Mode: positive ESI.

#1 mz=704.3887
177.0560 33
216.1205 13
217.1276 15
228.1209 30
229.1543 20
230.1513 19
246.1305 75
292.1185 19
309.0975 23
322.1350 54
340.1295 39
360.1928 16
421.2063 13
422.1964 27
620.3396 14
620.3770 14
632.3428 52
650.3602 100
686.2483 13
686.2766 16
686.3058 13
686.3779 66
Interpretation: Neutral losses: H2O to 686.3779, 3 H2O to 650.3602. No formula scored well. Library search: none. tR 12.1 min.

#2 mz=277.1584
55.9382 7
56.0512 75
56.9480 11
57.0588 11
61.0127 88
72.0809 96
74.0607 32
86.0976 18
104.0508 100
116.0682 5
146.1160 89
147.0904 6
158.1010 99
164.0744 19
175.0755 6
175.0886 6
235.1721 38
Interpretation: Fragments with one fitting formula: 86.0976 C5H12N+, 74.0607 C3H8NO+, 72.0809 C4H10N+. No formula scored well. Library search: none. tR 12.1 min.

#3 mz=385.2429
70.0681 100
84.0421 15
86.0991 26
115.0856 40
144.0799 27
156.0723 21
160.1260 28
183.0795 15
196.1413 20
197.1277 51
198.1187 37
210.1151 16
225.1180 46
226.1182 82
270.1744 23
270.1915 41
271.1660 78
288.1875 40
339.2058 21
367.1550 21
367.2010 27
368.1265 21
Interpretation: Best ion formula, uncertain: C18H33N4O5+. This spectrum alone may not be enough to confirm it. tR 12.1 min.

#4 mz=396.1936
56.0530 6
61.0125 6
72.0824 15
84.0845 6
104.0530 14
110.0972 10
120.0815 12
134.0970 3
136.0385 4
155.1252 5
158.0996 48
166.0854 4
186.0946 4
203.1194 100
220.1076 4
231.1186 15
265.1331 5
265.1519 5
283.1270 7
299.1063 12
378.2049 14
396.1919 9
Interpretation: [M+H]+ of C19H29N3O4S; probably Met-Val-Phe, CSCCC(N)C(=O)NC(C(=O)NC(Cc1ccccc1)C(=O)O)C(C)C or a near isomer. (p = 0.71). tR 12.1 min.
Structure candidates for C19H29N3O4S [M+H]+, most likely first: Met-Val-Phe, CSCCC(N)C(=O)NC(C(=O)NC(Cc1ccccc1)C(=O)O)C(C)C: 0.71; none of these: 0.29
Peak formulas, by exact mass: 104.0530: C4H10NS+; 110.0972: C7H12N+; 120.0815: C8H10N+; 136.0385: C7H6NO2+; 158.0996: C8H16NS+; 203.1194: C12H15N2O+; 220.1076: C11H14N3O2+; 265.1331: C17H17N2O+; 283.1270: C17H19N2S+; 299.1063: C13H19N2O4S+ loss of C6H11N; 396.1919: C19H30N3O4S+ precursor

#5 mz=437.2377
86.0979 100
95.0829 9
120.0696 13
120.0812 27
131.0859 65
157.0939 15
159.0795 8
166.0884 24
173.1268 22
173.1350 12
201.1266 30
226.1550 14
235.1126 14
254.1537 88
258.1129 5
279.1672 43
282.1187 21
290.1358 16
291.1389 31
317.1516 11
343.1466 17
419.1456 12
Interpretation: Best ion formula, uncertain: C21H33N4O6+. This scan alone may not settle the call. (p = 0.60). tR 12.1 min.
Peak formulas, by exact mass: 120.0812: C8H10N+; 131.0859: C10H11+; 201.1266: C14H17O+; 226.1550: C11H20N3O2+; 235.1126: C17H15O+; 254.1537: C17H20NO+; 258.1129: C15H16NO3+; 279.1672: C10H23N4O5+; 290.1358: C11H20N3O6+; 317.1516: C17H21N2O4+

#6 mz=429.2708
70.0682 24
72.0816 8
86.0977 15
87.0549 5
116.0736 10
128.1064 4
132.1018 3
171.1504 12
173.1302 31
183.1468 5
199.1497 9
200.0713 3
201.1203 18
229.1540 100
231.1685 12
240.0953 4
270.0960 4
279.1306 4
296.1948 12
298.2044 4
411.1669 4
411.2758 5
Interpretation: Best ion formula, uncertain: C20H37N4O6+. This spectrum alone may not be enough to confirm it. (p = 0.66). tR 12.1 min.
Peak formulas, by exact mass: 72.0816: C4H10N+; 87.0549: C3H7N2O+; 171.1504: C9H19N2O+; 229.1540: C11H21N2O3+

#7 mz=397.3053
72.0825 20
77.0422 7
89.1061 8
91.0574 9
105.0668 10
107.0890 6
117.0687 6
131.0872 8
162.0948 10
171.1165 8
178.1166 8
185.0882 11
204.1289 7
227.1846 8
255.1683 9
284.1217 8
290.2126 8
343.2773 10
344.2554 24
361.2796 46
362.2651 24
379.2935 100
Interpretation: Best ion formula, uncertain: C22H41N2O4+. This scan alone may not settle the call. tR 12.1 min.

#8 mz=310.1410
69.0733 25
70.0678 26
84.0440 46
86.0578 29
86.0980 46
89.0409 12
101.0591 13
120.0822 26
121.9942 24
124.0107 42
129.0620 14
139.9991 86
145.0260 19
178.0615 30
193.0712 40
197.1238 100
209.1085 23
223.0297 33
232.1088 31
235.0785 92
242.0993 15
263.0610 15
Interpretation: Fragments with one fitting formula: 84.0440 C4H6NO+. No formula scored well. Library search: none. tR 12.2 min.

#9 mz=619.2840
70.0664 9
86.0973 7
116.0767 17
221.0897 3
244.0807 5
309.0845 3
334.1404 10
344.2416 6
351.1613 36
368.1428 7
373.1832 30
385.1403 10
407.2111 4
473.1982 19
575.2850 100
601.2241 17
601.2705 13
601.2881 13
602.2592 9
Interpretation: Ion formula C27H44KN6O8+; adduct and structure open. This ion alone may not settle the call. tR 12.2 min.

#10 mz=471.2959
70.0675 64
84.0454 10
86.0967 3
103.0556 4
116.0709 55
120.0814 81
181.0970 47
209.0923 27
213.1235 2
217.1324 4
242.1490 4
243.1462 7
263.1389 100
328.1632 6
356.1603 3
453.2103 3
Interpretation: Fragments with one fitting formula: 120.0814 C8H10N+, 116.0709 C5H10NO2+, 84.0454 C4H6NO+. No formula scored well. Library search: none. tR 12.2 min.

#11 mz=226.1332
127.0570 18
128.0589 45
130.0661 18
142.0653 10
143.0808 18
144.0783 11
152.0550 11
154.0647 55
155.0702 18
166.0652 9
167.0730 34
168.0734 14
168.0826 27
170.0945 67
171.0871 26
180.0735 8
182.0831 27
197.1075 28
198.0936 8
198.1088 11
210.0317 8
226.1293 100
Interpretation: Fragments with one fitting formula: 142.0653 C10H8N+, 130.0661 C9H8N+. No formula scored well. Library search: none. tR 12.2 min.

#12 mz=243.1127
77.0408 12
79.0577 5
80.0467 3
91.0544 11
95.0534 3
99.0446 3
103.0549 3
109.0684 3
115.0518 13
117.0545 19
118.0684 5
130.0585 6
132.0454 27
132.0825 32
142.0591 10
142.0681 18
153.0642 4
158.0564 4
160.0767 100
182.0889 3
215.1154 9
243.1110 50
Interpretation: Ion C14H15N2O2+, likely [M+H]+ of C14H14N2O2; structure open. (p = 0.71). tR 12.2 min.
Structure candidates for C14H14N2O2 [M+H]+, most likely first: Cc1cc(C(=O)N2c3ccccc3CC2C)no1: 0.08; Cc1cnc(C(=O)N2c3ccccc3CC2C)o1: 0.06; none of these: 0.86
Peak formulas, by exact mass: 91.0544: C7H7+; 132.0454: C8H6NO+; 160.0767: C10H10NO+ loss of C4H5NO; 243.1110: C14H15N2O2+ precursor

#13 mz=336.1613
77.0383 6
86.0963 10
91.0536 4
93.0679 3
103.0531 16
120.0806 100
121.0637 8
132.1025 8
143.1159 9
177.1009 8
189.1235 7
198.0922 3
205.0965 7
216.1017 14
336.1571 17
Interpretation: Fragments with one fitting formula: 132.1025 C6H14NO2+, 120.0806 C8H10N+, 86.0963 C5H12N+, 77.0383 C6H5+. No formula scored well. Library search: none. tR 12.2 min.

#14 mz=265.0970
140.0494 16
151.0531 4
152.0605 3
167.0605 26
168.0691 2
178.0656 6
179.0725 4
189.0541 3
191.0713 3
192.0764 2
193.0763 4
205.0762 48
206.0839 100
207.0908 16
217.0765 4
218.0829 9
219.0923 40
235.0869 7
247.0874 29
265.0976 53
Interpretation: [M+H]+ of C16H12N2O2, probably Perlolyrine, OCc1ccc(-c2nccc3c2[nH]c2ccccc23)o1. (p = 0.70). tR 12.2 min.
Structure candidates for C16H12N2O2 [M+H]+, most likely first: Perlolyrine, OCc1ccc(-c2nccc3c2[nH]c2ccccc23)o1: 0.70; none of these: 0.30
Peak formulas, by exact mass: 140.0494: C10H6N+; 167.0605: C11H7N2+ (piece *c1nccc2c1[nH]c1ccccc12); 178.0656: C13H8N+ loss of C3H5NO2; 205.0762: C14H9N2+ loss of C2H4O2; 206.0839: C14H10N2+•; 207.0908: C14H11N2+ loss of C2H2O2; 217.0765: C15H9N2+ loss of CH4O2; 219.0923: C15H11N2+ loss of CH2O2; 235.0869: C15H11N2O+ loss of CH2O; 247.0874: C16H11N2O+ loss of H2O; 265.0976: C16H13N2O2+ precursor

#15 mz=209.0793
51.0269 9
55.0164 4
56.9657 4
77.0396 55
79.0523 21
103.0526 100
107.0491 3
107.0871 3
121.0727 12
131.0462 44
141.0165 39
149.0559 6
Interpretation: Neutral losses: C5H8 to 141.0165. Candidate ion formulas, none certain: C10H10N4Na+ (79% of fragment height). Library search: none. tR 12.3 min.

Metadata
Source given for the study: vinegar
Instrument: Agilent 5977B,  TripleTOF5600
Run details: material: commercial vinegar
Project: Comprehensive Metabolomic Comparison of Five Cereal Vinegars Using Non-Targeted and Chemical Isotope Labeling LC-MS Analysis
